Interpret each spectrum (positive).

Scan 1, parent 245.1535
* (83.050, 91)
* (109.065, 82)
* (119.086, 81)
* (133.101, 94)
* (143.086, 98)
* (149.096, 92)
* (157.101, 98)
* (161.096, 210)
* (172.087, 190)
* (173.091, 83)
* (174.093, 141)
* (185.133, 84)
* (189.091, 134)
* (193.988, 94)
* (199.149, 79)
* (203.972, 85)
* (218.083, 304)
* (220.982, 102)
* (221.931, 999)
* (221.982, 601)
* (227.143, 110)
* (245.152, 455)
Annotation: Ion formula probably C16H21O2+. tR 0.6 min.

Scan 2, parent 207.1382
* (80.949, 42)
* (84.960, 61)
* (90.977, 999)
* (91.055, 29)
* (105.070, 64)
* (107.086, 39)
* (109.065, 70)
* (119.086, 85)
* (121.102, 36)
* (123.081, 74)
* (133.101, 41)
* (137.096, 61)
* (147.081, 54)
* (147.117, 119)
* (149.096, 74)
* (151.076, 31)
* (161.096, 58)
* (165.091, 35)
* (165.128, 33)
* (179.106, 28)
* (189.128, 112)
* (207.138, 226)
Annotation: Ion formula C13H19O2+; adduct and structure open. Much of the strong signal is not assigned to this ion. tR 0.6 min.

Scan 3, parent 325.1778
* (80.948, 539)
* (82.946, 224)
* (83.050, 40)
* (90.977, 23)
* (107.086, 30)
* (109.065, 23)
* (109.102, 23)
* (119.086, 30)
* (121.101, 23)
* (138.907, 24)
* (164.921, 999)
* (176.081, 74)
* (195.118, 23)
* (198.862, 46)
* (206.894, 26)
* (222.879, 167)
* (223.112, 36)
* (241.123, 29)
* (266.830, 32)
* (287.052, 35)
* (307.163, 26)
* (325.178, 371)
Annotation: Ion formula C19H26NaO3+; adduct and structure open. This ion alone may not settle the call. Much of the strong signal is not assigned to this ion. tR 0.7 min.

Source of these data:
Organism listed for the study: Bacillariophyta
MS platform: Q Exactive
Preparation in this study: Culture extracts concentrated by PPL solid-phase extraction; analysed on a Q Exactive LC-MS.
Extract: PPL solid-phase extraction
Study: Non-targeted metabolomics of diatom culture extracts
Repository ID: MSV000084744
